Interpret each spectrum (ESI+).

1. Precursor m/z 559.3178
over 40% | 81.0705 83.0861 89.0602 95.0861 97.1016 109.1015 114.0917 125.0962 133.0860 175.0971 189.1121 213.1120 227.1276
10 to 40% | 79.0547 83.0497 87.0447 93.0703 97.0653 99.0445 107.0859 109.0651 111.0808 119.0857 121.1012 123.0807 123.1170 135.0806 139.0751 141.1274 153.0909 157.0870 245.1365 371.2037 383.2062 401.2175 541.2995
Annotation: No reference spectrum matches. Formula: undetermined. By mass alone: 157.0870 C8H13O3+, 135.0806 C9H11O+, 123.1170 C9H15+, 123.0807 C8H11O+, 121.1012 C9H13+, 119.0857 C9H11+, 114.0917 C6H12NO+, 111.0808 C7H11O+, 109.1015 C8H13+, 109.0651 C7H9O+, 107.0859 C8H11+, 99.0445 C5H7O2+, 97.1016 C7H13+, 97.0653 C6H9O+, 95.0861 C7H11+, 93.0703 C7H9+, 89.0602 C4H9O2+, 87.0447 C4H7O2+, 83.0861 C6H11+, 83.0497 C5H7O+, 81.0705 C6H9+, 79.0547 C6H7+. Commonly read as 89.0602 (polyethylene glycol unit), though other structures fit. Elutes at 285 s.

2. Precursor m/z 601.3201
over 40% | 123.0806 [C8H11O+] 125.0963 [C8H13O+] 189.1121 [C9H17O4+] 227.1277 [C12H19O4+]
10 to 40% | 79.0549 [C6H7+] 81.0705 [C6H9+] 83.0861 [C6H11+] 89.0603 [C4H9O2+] 93.0704 [C7H9+] 95.0860 [C7H11+] 97.1017 [C7H13+] 107.0859 [C8H11+] 109.1016 [C8H13+] 114.0917 137.0961 [C9H13O+] 141.0911 [C8H13O2+] 151.0754 [C9H11O2+] 153.0910 [C9H13O2+] 171.1019 [C9H15O3+] 187.0965 [C9H15O4+] 213.1117 [C11H17O4+] 228.1343 245.1378 [C12H21O5+] 268.2632 395.2060 [C21H31O7+] 397.2218 [C21H33O7+] 413.2167 [C21H33O8+] 583.3109 [C30H47O11+ (loss of H2O)] 584.3130
up to 10% | 105.0704 [C8H9+] 115.0758 [C6H11O2+] 135.0805 [C9H11O+] 175.0969 [C8H15O4+] 243.1263 414.2192 415.2318 [C21H35O8+]
Annotation: C30H49O12+; most likely C30H48O12 as [M+H]+. No structure assigned. A better scan would help confirm this. Elutes at 289 s.

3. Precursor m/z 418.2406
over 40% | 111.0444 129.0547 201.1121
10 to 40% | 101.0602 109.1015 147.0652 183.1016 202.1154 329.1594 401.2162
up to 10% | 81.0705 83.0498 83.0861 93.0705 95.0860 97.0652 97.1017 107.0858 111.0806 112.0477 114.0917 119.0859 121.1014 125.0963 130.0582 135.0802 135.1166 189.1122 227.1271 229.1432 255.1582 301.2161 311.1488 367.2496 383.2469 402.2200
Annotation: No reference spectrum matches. Candidate ion formulas, none certain: C18H37NNaO8+ 0.37. Neutral losses: NH3 to 401.2162. By mass alone: 125.0963 C8H13O+, 119.0859 C9H11+, 114.0917 C6H12NO+, 111.0444 C6H7O2+, 109.1015 C8H13+, 101.0602 C5H9O2+, 97.1017 C7H13+, 95.0860 C7H11+, 83.0498 C5H7O+, 81.0705 C6H9+. Elutes at 287 s.

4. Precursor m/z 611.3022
over 40% | 611.3029 [precursor]
10 to 40% | 211.0940 [C9H16NaO4+] 423.1984 [C20H32NaO8+] 437.2144 [C21H34NaO8+]
up to 10% | 79.0549 81.0705 [C6H9+] 83.0861 [C6H11+] 89.0602 [C4H9O2+] 93.0704 [C7H9+] 95.0497 95.0860 [C7H11+] 97.1016 [C7H13+] 99.0444 107.0858 [C8H11+] 109.1015 [C8H13+] 111.0807 [C7H11O+] 114.0916 121.1015 125.0963 [C8H13O+] 135.0806 [C9H11O+] 139.0753 157.0858 [C8H13O3+] 171.1015 [C9H15O3+] 175.0968 [C8H15O4+] 189.1120 [C9H17O4+] 197.0784 [C8H14NaO4+] 198.0822 212.0975 213.1122 [C11H17O4+] 225.1093 227.1275 [C12H19O4+] 228.1312 249.1092 [C12H18NaO4+] 401.2151 [C18H34NaO8+] 424.2020 438.2174
Annotation: Best ion formula, uncertain: C29H48NaO12+. Elutes at 286 s.

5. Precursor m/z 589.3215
over 40% | 125.0962 [C8H13O+] 189.1121 [C9H17O4+] 213.1120 [C11H17O4+] 227.1277 [C12H19O4+] 401.2168 [C20H33O8+]
10 to 40% | 83.0861 [C6H11+] 97.1016 [C7H13+] 107.0859 [C8H11+] 111.0808 [C7H11O+] 139.0754 [C8H11O2+] 153.0910 [C9H13O2+] 157.0860 [C8H13O3+] 171.1015 [C9H15O3+] 175.0965 [C8H15O4+] 228.1311 245.1380 [C12H21O5+] 383.2061 [C20H31O7+] 397.2218 [C21H33O7+] 402.2199 415.2324 [C21H35O8+] 535.2902 [C29H43O9+ (loss of 3 H2O)] 553.3004 [C29H45O10+ (loss of 2 H2O)] 571.3109 [C29H47O11+ (loss of H2O)]
up to 10% | 93.0703 [C7H9+] 126.0996 135.0805 [C9H11O+] 190.1156 214.1155 231.1225 [C11H19O5+] 365.1958 [C20H29O6+] 379.2115 [C21H31O6+] 384.2093 398.2253 416.2359 554.3033 572.3141
Annotation: Best ion formula, uncertain: C29H49O12+. Elutes at 285 s.

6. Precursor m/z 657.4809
over 40% | 117.0913 [C6H13O2+] 227.1275 [C12H19O4+]
10 to 40% | 81.0705 [C6H9+] 83.0861 [C6H11+] 89.0603 [C4H9O2+] 93.0704 [C7H9+] 95.0861 [C7H11+] 97.0653 [C6H9O+] 97.1017 [C7H13+] 107.0859 [C8H11+] 114.0917 115.0757 [C6H11O2+] 125.0963 [C8H13O+] 163.1118 [C11H15O+] 175.1332 [C9H19O3+] 189.1121 [C9H17O4+] 453.2495
up to 10% | 79.0549 [C6H7+] 95.0497 [C6H7O+] 99.0809 [C6H11O+] 109.1016 [C8H13+] 119.0860 [C9H11+] 121.1014 [C9H13+] 123.0807 [C8H11O+] 133.0862 135.0821 135.1169 [C10H15+] 153.0910 [C9H13O2+] 173.0962 [C12H13O+] 230.2475 233.1745 [C12H25O4+] 265.1437 [C15H21O4+] 397.2222 415.2336 435.2383 447.3470
Annotation: Likely PPG (11), CC(O)COC(C)COC(C)COC(C)COC(C)COC(C)COC(C)COC(C)COC(C)COC(C)COC(C)CO (C33H68O12, [M+H]+). Likely class: Organooxygen compounds. A better scan would help confirm this. Elutes at 288 s.
Candidates for C33H68O12 [M+H]+, with the chance of each: 76% PPG (11), CC(O)COC(C)COC(C)COC(C)COC(C)COC(C)COC(C)COC(C)COC(C)COC(C)COC(C)CO; 24% other

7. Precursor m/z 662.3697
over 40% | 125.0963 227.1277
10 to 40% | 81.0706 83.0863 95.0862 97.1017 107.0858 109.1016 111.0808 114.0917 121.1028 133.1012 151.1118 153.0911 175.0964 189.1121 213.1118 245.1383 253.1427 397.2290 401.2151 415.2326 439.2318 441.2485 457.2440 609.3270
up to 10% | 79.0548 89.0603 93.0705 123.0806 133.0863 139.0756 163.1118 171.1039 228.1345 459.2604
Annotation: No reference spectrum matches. Formula: undetermined. By mass alone: 125.0963 C8H13O+, 123.0806 C8H11O+, 114.0917 C6H12NO+, 111.0808 C7H11O+, 109.1016 C8H13+, 107.0858 C8H11+, 97.1017 C7H13+, 95.0862 C7H11+, 93.0705 C7H9+, 89.0603 C4H9O2+, 83.0863 C6H11+, 81.0706 C6H9+, 79.0548 C6H7+. Elutes at 285 s.

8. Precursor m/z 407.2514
over 40% | 121.0399 [C6H5N2O+] 389.2431 [C22H33N2O4+ (loss of H2O)] 407.2529 [precursor]
10 to 40% | 81.0705 [C6H9+] 95.0860 [C7H11+] 107.0858 [C8H11+] 114.0916 [C6H12NO+] 390.2466
up to 10% | 79.0549 [C6H7+] 83.0861 [C6H11+] 85.1017 [C6H13+] 87.0446 [C4H7O2+] 89.0601 93.0704 [C7H9+] 97.0653 [C6H9O+] 97.1017 [C7H13+] 99.0446 [C5H7O2+] 105.0704 [C8H9+] 109.0663 109.1015 [C8H13+] 111.0808 [C7H11O+] 119.0858 [C9H11+] 121.1013 [C9H13+] 122.0434 123.0807 [C8H11O+] 123.1171 [C9H15+] 133.1012 135.0805 [C9H11O+] 135.1169 [C10H15+] 139.0500 [C6H7N2O2+] 145.1013 [C11H13+] 149.0958 [C10H13O+] 149.1327 [C11H17+] 155.1428 [C10H19O+] 251.2012 [C16H27O2+] 288.2402
Annotation: Best ion formula, uncertain: C22H35N2O5+. A better scan would help confirm this. Elutes at 287 s.
Candidates for C22H34N2O5 [M+H]+, with the chance of each: 11% O=C(O)CCCCCCCCCCCCCCC(=O)Nc1ncccc1C(=O)O (in silico); 89% other

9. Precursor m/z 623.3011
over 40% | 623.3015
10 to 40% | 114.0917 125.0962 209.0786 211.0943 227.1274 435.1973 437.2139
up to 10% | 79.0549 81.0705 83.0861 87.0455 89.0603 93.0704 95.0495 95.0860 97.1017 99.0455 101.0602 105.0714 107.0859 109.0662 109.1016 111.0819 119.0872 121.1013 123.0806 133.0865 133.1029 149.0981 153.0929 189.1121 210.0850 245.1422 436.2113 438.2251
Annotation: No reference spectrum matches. Formula: undetermined. By mass alone: 121.1013 C9H13+, 114.0917 C6H12NO+, 109.1016 C8H13+, 107.0859 C8H11+, 101.0602 C5H9O2+, 97.1017 C7H13+, 95.0860 C7H11+, 95.0495 C6H7O+, 93.0704 C7H9+, 89.0603 C4H9O2+, 83.0861 C6H11+, 81.0705 C6H9+, 79.0549 C6H7+. Commonly read as 89.0603 (polyethylene glycol unit), though other structures fit. Elutes at 289 s.

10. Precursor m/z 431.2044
over 40% | 133.0649 [C9H9O+]
10 to 40% | 119.0858 [C9H11+] 134.0683 135.0805 [C9H11O+]
up to 10% | 81.0705 83.0497 105.0703 107.0859 [C8H11+] 111.0444 120.0891 129.0548 [C6H9O3+] 147.0652 151.0754 [C9H11O2+] 279.1227 [C15H19O5+]
Annotation: Best ion formula, uncertain: C24H31O7+. Elutes at 290 s.

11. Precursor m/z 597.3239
over 40% | 597.3246 [precursor]
10 to 40% | 211.0941 [C9H16NaO4+] 227.1275 [C12H19O4+] 409.2197 [C20H34NaO7+]
up to 10% | 79.0548 [C6H7+] 81.0704 [C6H9+] 83.0861 [C6H11+] 89.0603 [C4H9O2+] 93.0705 [C7H9+] 95.0505 95.0861 [C7H11+] 97.0655 [C6H9O+] 97.1017 [C7H13+] 99.0446 [C5H7O2+] 101.0603 [C5H9O2+] 107.0859 [C8H11+] 109.1015 [C8H13+] 111.0807 [C7H11O+] 114.0917 121.1013 [C9H13+] 125.0963 [C8H13O+] 133.1015 135.0806 [C9H11O+] 143.1065 [C8H15O2+] 153.0909 [C9H13O2+] 171.1013 [C9H15O3+] 183.0994 [C8H16NaO3+] 189.1121 [C9H17O4+] 212.1005 215.1308 228.1348 249.1094 [C12H18NaO4+] 387.2364 [C18H36NaO7+] 410.2225 437.2146 [C21H34NaO8+] 438.2168
Annotation: Best ion formula, uncertain: C29H50NaO11+. Elutes at 289 s.

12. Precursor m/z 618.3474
over 40% | 125.0963 [C8H13O+] 189.1121 [C9H17O4+] 227.1277 [C12H19O4+] 413.2165 [C21H33O8+] 583.3110 [C30H47O11+ (loss of H2O + NH3)]
10 to 40% | 81.0705 [C6H9+] 95.0860 [C7H11+] 97.1016 [C7H13+] 107.0859 [C8H11+] 123.0807 [C8H11O+] 141.0910 [C8H13O2+] 153.0911 [C9H13O2+] 171.1016 [C9H15O3+] 187.0965 [C9H15O4+] 228.1312 397.2219 [C21H33O7+] 414.2199 415.2311 584.3145
up to 10% | 79.0549 [C6H7+] 83.0861 [C6H11+] 93.0704 [C7H9+] 105.0703 [C8H9+] 109.1016 [C8H13+] 111.0807 [C7H11O+] 114.0917 [C6H12NO+] 135.0805 [C9H11O+] 151.0754 [C9H11O2+] 169.0859 [C9H13O3+] 190.1156 213.1117 [C11H17O4+] 243.1223 [C12H19O5+] 245.1381 [C12H21O5+] 395.2062 [C21H31O7+] 398.2254 565.2989
Annotation: Best ion formula, uncertain: C30H52NO12+. Another ion of the same compound would help confirm this. Elutes at 289 s.

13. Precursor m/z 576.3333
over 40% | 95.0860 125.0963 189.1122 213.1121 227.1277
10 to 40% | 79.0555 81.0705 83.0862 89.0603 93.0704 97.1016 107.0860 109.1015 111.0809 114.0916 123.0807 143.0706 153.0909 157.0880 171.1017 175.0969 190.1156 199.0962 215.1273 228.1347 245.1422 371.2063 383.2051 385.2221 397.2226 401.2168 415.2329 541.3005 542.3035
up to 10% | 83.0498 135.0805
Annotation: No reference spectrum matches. Formula: undetermined. By mass alone: 143.0706 C7H11O3+, 125.0963 C8H13O+, 123.0807 C8H11O+, 114.0916 C6H12NO+, 111.0809 C7H11O+, 109.1015 C8H13+, 107.0860 C8H11+, 97.1016 C7H13+, 95.0860 C7H11+, 93.0704 C7H9+, 89.0603 C4H9O2+, 83.0862 C6H11+, 83.0498 C5H7O+, 81.0705 C6H9+. Elutes at 286 s.

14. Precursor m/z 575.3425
over 40% | 97.1016 [C7H13+] 125.0962 [C8H13O+] 189.1121 [C9H17O4+] 227.1277 [C12H19O4+] 387.2375 [C20H35O7+]
10 to 40% | 83.0861 [C6H11+] 107.0859 [C8H11+] 143.1066 [C8H15O2+] 153.0910 [C9H13O2+] 171.1015 [C9H15O3+] 190.1154 228.1311 245.1381 [C12H21O5+] 369.2271 [C20H33O6+] 370.2303 388.2409 397.2220 [C21H33O7+] 415.2324 [C21H35O8+] 539.3211 [C29H47O9+ (loss of 2 H2O)] 557.3322 [C29H49O10+ (loss of H2O)]
up to 10% | 79.0548 [C6H7+] 81.0705 [C6H9+] 93.0704 [C7H9+] 95.0859 98.1049 109.1014 111.0808 126.0996 135.0805 [C9H11O+] 199.1325 213.1118 246.1415 398.2250 416.2354 540.3250 558.3351
Annotation: Best ion formula, uncertain: C29H51O11+. Elutes at 289 s.

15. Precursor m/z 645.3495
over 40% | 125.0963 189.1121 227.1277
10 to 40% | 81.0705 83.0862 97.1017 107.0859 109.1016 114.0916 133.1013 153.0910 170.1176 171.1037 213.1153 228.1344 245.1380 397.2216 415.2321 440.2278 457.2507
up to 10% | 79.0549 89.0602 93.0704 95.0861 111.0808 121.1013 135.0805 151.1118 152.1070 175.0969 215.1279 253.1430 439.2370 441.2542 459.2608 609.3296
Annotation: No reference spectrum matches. Formula: undetermined. By mass alone: 125.0963 C8H13O+, 121.1013 C9H13+, 114.0916 C6H12NO+, 111.0808 C7H11O+, 109.1016 C8H13+, 107.0859 C8H11+, 97.1017 C7H13+, 95.0861 C7H11+, 93.0704 C7H9+, 89.0602 C4H9O2+, 83.0862 C6H11+, 81.0705 C6H9+, 79.0549 C6H7+. Elutes at 285 s.

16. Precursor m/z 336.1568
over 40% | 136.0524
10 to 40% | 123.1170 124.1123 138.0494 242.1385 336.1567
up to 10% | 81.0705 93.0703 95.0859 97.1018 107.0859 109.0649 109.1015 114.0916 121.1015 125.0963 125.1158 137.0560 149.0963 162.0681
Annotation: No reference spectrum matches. Candidate ion formulas, none certain: C14H27NO6P+ 0.43. By mass alone: 124.1123 C8H14N+, 123.1170 C9H15+, 95.0859 C7H11+, 81.0705 C6H9+. Elutes at 284 s.

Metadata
Source given for the study: environmental samples
Acquired on: Q Exactive
Preparation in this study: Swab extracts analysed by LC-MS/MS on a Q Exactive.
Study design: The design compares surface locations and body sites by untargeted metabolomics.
Material: car surface swab
Dataset: MS Human habitat Group 3
Tags: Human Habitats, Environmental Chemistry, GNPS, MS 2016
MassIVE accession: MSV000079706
